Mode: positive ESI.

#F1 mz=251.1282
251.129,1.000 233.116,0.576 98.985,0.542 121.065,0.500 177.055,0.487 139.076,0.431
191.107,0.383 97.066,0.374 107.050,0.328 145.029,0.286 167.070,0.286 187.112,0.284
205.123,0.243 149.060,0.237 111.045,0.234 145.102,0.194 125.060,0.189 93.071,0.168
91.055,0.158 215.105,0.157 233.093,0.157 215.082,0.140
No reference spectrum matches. Formula: undetermined. Precursor loses CH2O2 to 205.123, C2H4O2 to 191.107, CH2O2 + H2O to 187.112. Small ions: 145.102 C11H13+, 125.060 C7H9O2+, 121.065 C8H9O+, 111.045 C6H7O2+, 107.050 C7H7O+, 97.066 C6H9O+, 91.055 C7H7+. Often a marker: 91.055 (benzyl or tropylium); isomers are possible. Eluted at 406 s.

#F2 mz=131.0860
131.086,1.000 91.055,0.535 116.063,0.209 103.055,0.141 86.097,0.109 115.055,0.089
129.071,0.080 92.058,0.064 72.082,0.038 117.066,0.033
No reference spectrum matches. Formula: undetermined. Precursor loses C2H4 to 103.055. Small ions: 129.071 C10H9+, 115.055 C9H7+, 103.055 C8H7+, 91.055 C7H7+. Often a marker: 91.055 (benzyl or tropylium); isomers are possible. Eluted at 409 s.

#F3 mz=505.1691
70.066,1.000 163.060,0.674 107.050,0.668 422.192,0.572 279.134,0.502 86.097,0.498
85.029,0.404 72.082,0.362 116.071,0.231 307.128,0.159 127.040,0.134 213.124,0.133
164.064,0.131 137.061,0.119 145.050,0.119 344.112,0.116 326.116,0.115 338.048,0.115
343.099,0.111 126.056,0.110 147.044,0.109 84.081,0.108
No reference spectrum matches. Formula: undetermined. Small ions: 137.061 C8H9O2+, 127.040 C6H7O3+, 126.056 C6H8NO2+, 116.071 C5H10NO2+, 107.050 C7H7O+, 86.097 C5H12N+, 85.029 C4H5O2+, 84.081 C5H10N+. Often a marker: 86.097 (leucine or isoleucine immonium); isomers are possible. Eluted at 408 s.

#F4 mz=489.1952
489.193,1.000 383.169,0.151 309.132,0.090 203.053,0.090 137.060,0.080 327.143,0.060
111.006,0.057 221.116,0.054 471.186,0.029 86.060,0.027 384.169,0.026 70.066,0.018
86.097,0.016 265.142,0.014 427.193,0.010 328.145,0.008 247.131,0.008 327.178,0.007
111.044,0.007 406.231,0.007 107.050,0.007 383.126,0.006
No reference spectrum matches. Formula: undetermined. Precursor loses H2O to 471.186, C6H10O5 to 327.143, C6H12O6 to 309.132. Small ions: 86.097 C5H12N+, 86.060 C4H8NO+, 70.066 C4H8N+. Eluted at 406 s.

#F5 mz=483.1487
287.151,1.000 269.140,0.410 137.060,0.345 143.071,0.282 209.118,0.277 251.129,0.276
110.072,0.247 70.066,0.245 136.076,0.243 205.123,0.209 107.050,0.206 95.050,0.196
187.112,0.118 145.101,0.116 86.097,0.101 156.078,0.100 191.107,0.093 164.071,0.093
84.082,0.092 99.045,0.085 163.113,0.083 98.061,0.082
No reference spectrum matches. Formula: undetermined. Small ions: 163.113 C11H15O+, 156.078 C6H10N3O2+, 143.071 C7H11O3+, 136.076 C8H10NO+, 110.072 C5H8N3+, 107.050 C7H7O+, 99.045 C5H7O2+, 98.061 C5H8NO+, 95.050 C6H7O+, 86.097 C5H12N+, 84.082 C5H10N+, 70.066 C4H8N+. Often a marker: 136.076 (tyrosine immonium), 110.072 (histidine immonium), 70.066 (proline immonium); isomers are possible. Eluted at 404 s.

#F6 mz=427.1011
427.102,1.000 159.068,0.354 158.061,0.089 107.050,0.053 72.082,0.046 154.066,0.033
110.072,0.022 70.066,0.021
Best ion formula, uncertain: C17H24KO10+. Another ion of the same compound would help confirm this. Eluted at 406 s.

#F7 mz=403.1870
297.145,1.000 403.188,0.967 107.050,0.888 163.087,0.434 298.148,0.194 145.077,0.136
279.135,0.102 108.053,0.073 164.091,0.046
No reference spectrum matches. Ranked ion formulas (unconfirmed): C21H27N2O6+ (80% of fragment height). The first would be C21H26N2O6 as [M+H]+. If C21H27N2O6+: main product ions: 297.145 C14H21N2O5+, 279.135 C14H19N2O4+, 163.087 C9H11N2O+, 145.077 C9H9N2+, 107.050 C7H7O+. Eluted at 406 s.

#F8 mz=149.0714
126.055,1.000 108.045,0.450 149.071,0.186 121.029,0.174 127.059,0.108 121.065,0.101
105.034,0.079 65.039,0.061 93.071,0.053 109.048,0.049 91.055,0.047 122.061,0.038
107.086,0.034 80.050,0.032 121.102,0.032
Best ion formula, uncertain: C8H9N2O+. Eluted at 405 s.

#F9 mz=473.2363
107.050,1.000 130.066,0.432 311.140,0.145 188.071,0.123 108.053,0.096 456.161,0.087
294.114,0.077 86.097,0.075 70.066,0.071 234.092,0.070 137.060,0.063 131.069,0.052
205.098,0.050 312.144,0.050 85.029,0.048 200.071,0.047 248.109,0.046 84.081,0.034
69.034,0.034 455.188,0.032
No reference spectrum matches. Formula: undetermined. Small ions: 130.066 C9H8N+, 107.050 C7H7O+, 86.097 C5H12N+. Often a marker: 130.066 (indole methylene); isomers are possible. Eluted at 409 s.

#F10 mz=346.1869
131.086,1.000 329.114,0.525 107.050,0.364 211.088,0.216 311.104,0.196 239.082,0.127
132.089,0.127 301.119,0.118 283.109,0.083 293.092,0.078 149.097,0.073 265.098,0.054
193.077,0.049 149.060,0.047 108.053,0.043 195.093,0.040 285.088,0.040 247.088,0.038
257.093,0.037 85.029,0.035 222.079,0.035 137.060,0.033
Likely formula C16H24O7 ([M+NH4]+, ion C16H28NO7+). This scan alone may not settle the call. Eluted at 409 s.
Possible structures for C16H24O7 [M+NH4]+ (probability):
- CC(CO)c1ccc(COC2OC(CO)C(O)C(O)C2O)cc1: 0.08
- 3-Hydroxy-4-isopropylbenzyl alcohol 3-glucoside, CC(C)c1ccc(CO)cc1OC1OC(CO)C(O)C(O)C1O: 0.03
- not listed: 0.89
Peak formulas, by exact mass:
- 149.097 C10H13O+
- 149.060 C9H9O2+
- 131.086 C10H11+
- 107.050 C7H7O+

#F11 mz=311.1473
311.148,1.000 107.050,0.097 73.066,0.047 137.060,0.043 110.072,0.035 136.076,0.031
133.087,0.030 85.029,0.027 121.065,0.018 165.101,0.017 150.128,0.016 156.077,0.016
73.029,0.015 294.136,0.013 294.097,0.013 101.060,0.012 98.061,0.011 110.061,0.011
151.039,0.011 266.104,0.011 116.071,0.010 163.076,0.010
Best ion formula, uncertain: C14H24NaO6+. Another ion of the same compound would help confirm this. Eluted at 404 s.
Peak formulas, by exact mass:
- 311.148 C14H24NaO6+ (precursor)
- 163.076 C10H11O2+
- 151.039 C8H7O3+
- 137.060 C8H9O2+
- 133.087 C6H13O3+
- 121.065 C8H9O+
- 107.050 C7H7O+
- 101.060 C5H9O2+
- 85.029 C4H5O2+
- 73.066 C4H9O+
- 73.029 C3H5O2+

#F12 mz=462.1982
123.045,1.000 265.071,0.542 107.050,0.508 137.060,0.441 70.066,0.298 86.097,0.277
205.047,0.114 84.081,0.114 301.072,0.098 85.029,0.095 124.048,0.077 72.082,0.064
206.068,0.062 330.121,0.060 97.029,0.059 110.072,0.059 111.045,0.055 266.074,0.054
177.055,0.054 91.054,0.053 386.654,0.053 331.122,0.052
Best ion formula, uncertain: C20H32NO11+. Another ion of the same compound would help confirm this. Eluted at 410 s.
Peak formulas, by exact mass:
- 330.121 C14H20NO8+
- 206.068 C7H12NO6+
- 177.055 C10H9O3+
- 137.060 C8H9O2+
- 123.045 C7H7O2+
- 111.045 C6H7O2+
- 107.050 C7H7O+
- 97.029 C5H5O2+
- 91.054 C7H7+
- 86.097 C5H12N+
- 85.029 C4H5O2+
- 84.081 C5H10N+
- 72.082 C4H10N+
- 70.066 C4H8N+

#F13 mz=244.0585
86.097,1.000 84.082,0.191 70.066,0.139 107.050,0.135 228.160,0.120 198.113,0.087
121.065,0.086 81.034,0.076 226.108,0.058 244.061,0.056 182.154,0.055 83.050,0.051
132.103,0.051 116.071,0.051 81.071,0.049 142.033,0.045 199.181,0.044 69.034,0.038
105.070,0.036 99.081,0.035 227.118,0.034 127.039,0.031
The ion is C11H11NNaO4+. Another ion of the same compound would help confirm this. Some main peaks are unassigned, so the spectrum may be mixed. Eluted at 407 s.

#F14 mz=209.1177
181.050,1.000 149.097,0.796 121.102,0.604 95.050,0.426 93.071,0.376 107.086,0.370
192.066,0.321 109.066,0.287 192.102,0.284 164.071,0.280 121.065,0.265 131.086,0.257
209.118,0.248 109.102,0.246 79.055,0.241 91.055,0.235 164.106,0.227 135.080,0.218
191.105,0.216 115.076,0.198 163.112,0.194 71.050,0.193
The ion is C12H17O3+. Eluted at 406 s.
Peak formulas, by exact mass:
- 209.118 C12H17O3+ (precursor)
- 149.097 C10H13O+ loss of C2H4O2
- 135.080 C9H11O+ loss of C3H6O2
- 131.086 C10H11+ loss of C2H6O3
- 121.102 C9H13+ loss of C3H4O3
- 121.065 C8H9O+ loss of C4H8O2
- 115.076 C6H11O2+ loss of C6H6O
- 109.102 C8H13+
- 109.066 C7H9O+
- 107.086 C8H11+
- 95.050 C6H7O+
- 93.071 C7H9+
- 91.055 C7H7+
- 79.055 C6H7+
- 71.050 C4H7O+

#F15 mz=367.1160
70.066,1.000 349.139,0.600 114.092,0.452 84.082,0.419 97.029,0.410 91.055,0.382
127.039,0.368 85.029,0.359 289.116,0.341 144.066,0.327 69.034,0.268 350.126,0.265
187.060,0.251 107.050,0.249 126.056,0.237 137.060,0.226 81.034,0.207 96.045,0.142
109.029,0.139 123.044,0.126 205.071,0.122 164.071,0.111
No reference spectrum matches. Formula: undetermined. Small ions: 144.066 C6H10NO3+, 127.039 C6H7O3+, 126.056 C6H8NO2+, 114.092 C6H12NO+, 109.029 C6H5O2+, 107.050 C7H7O+, 97.029 C5H5O2+, 96.045 C5H6NO+, 91.055 C7H7+, 85.029 C4H5O2+, 84.082 C5H10N+, 81.034 C5H5O+, 69.034 C4H5O+. Often a marker: 91.055 (benzyl or tropylium), 84.082 (lysine or pipecolate immonium); isomers are possible. Eluted at 411 s.

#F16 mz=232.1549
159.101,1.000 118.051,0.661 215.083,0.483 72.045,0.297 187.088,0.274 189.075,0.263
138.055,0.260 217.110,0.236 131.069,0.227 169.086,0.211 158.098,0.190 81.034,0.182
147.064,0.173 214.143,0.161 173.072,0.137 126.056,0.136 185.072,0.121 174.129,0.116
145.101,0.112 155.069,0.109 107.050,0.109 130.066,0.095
The ion is C11H22NO4+. This scan alone may not settle the call. Eluted at 411 s.

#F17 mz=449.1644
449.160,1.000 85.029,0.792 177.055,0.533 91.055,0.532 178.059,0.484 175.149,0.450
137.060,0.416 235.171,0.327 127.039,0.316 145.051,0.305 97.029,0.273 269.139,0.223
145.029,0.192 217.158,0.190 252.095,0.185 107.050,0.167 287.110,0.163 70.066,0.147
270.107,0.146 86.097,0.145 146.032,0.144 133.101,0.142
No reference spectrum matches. Formula: undetermined. Small ions: 145.051 C6H9O4+, 137.060 C8H9O2+, 127.039 C6H7O3+, 107.050 C7H7O+, 97.029 C5H5O2+, 91.055 C7H7+, 86.097 C5H12N+, 85.029 C4H5O2+, 70.066 C4H8N+. Often a marker: 91.055 (benzyl or tropylium), 86.097 (leucine or isoleucine immonium), 70.066 (proline immonium); isomers are possible. Eluted at 404 s.

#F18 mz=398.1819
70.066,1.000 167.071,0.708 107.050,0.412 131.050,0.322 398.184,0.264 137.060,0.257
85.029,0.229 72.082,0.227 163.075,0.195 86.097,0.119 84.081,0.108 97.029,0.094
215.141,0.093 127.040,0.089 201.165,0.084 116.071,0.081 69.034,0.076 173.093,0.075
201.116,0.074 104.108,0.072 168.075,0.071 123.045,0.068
Best ion formula, uncertain: C19H28NO8+. The call may need more than this one scan. Eluted at 404 s.
Peak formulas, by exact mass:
- 398.184 C19H28NO8+ (precursor)
- 201.165 C15H21+
- 167.071 C9H11O3+
- 137.060 C8H9O2+
- 131.050 C9H7O+
- 127.040 C6H7O3+
- 123.045 C7H7O2+
- 107.050 C7H7O+
- 97.029 C5H5O2+
- 85.029 C4H5O2+
- 69.034 C4H5O+

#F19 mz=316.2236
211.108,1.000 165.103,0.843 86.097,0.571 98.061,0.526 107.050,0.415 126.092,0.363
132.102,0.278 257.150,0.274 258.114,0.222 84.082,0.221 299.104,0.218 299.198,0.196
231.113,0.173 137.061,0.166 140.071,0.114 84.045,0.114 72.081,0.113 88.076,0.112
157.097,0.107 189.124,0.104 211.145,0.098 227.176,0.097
Likely formula C15H29N3O4 ([M+H]+, ion C15H30N3O4+). This scan alone may not settle the call. Eluted at 408 s.
Possible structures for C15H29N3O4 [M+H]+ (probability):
- Leu-Ala-Leu, CC(C)CC(N)C(=O)NC(C)C(=O)NC(CC(C)C)C(=O)O: 0.11
- Ile-Ile-Ala, CCC(C)C(N)C(=O)NC(C(=O)NC(C)C(=O)O)C(C)CC: 0.08
- Leu-Leu-Ala, CC(C)CC(N)C(=O)NC(CC(C)C)C(=O)NC(C)C(=O)O: 0.08
- Leu-Ile-Ala, CCC(C)C(NC(=O)C(N)CC(C)C)C(=O)NC(C)C(=O)O: 0.07
- Ile-Leu-Ala, CCC(C)C(N)C(=O)NC(CC(C)C)C(=O)NC(C)C(=O)O: 0.05
- not listed: 0.61
Peak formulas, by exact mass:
- 299.198 C15H27N2O4+ loss of NH3
- 257.150 C12H21N2O4+ loss of C3H9N
- 227.176 C12H23N2O2+ loss of C3H7NO2
- 211.145 C11H19N2O2+
- 189.124 C8H17N2O3+
- 165.103 C9H13N2O+
- 157.097 C7H13N2O2+
- 140.071 C7H10NO2+
- 137.061 C8H9O2+
- 132.102 C6H14NO2+
- 126.092 C7H12NO+
- 107.050 C7H7O+
- 98.061 C5H8NO+
- 88.076 C4H10NO+
- 86.097 C5H12N+
- 84.082 C5H10N+
- 84.045 C4H6NO+
- 72.081 C4H10N+

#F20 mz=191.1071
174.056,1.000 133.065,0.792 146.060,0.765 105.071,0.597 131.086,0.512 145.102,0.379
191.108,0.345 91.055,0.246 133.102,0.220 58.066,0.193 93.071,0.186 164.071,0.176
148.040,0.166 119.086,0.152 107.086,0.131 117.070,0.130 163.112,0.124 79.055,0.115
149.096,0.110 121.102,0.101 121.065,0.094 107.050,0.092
The ion is C12H15O2+. Eluted at 405 s.
Peak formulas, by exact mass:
- 191.108 C12H15O2+ (precursor)
- 163.112 C11H15O+ loss of CO
- 149.096 C10H13O+ loss of C2H2O
- 145.102 C11H13+ loss of CH2O2
- 133.102 C10H13+ loss of C2H2O2
- 133.065 C9H9O+ loss of C3H6O
- 131.086 C10H11+ loss of C2H4O2
- 121.102 C9H13+ loss of C3H2O2
- 121.065 C8H9O+ loss of C4H6O
- 119.086 C9H11+ loss of C3H4O2
- 117.070 C9H9+ loss of C3H6O2
- 107.086 C8H11+ loss of C4H4O2
- 107.050 C7H7O+ loss of C5H8O
- 105.071 C8H9+ loss of C4H6O2
- 93.071 C7H9+ loss of C5H6O2
- 91.055 C7H7+
- 79.055 C6H7+

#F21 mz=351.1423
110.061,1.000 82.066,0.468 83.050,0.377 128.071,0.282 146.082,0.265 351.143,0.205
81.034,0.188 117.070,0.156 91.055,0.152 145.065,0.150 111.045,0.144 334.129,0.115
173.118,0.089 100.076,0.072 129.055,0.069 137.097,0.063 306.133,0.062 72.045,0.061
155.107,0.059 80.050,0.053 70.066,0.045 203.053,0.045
Likely formula C16H24O7 ([M+Na]+, ion C16H24NaO7+). Some main peaks are unassigned, so the spectrum may be mixed. Eluted at 410 s.

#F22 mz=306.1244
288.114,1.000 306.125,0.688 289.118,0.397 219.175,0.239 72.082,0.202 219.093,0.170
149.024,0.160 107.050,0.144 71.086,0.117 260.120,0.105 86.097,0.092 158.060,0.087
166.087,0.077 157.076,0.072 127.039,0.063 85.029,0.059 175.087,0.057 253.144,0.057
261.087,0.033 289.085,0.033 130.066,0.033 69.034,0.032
Likely formula C18H15N3O2 ([M+H]+, ion C18H16N3O2+). Eluted at 407 s.
Peak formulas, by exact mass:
- 306.125 C18H16N3O2+ (precursor)
- 288.114 C18H14N3O+ loss of H2O
- 260.120 C17H14N3+ loss of CH2O2
- 219.093 C15H11N2+ loss of C3H5NO2
- 175.087 C10H11N2O+
- 158.060 C10H8NO+
- 157.076 C10H9N2+
- 107.050 C7H7O+
- 85.029 C4H5O2+

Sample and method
Source: Cyrtopodium glutiniferum
MS platform: Q Exactive Plus
Preparation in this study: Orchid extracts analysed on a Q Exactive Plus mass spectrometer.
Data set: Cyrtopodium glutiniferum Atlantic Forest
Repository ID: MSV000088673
